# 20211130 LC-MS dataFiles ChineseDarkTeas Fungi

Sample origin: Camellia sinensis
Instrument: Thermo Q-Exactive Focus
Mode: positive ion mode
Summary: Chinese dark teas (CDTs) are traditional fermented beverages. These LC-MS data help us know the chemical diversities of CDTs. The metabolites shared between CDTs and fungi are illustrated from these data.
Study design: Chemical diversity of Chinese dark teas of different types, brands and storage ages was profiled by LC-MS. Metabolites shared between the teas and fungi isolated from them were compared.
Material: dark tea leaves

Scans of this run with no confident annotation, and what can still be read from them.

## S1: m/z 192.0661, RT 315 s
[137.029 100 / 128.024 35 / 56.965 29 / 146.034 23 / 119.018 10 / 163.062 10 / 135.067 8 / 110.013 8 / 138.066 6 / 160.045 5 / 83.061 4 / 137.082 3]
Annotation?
Small ions: 138.066 C6H8N3O+, 135.067 C6H7N4+. No formula scored well. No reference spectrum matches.

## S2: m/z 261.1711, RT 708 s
[261.171 100 "C14H21N4O+ precursor" / 131.049 59 "C9H7O+" / 103.055 11 "C8H7+" / 202.006 7 / 60.022 5]
Annotation?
C14H21N4O+; most likely C14H20N4O as [M+H]+. No structure assigned.
Ranked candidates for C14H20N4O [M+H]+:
- 13% N-[4-(diaminomethylideneamino)butyl]-3-phenylprop-2-enamide, N=C(N)NCCCCNC(=O)C=Cc1ccccc1 (in silico)
- 87% not listed

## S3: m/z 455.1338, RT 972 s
[147.044 100 "C9H7O2+" / 119.049 43 "C8H7O+" / 91.054 17 "C7H7+" / 437.122 12 / 455.136 11 "C24H23O9+ precursor"]
What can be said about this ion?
Ion formula probably C24H23O9+.
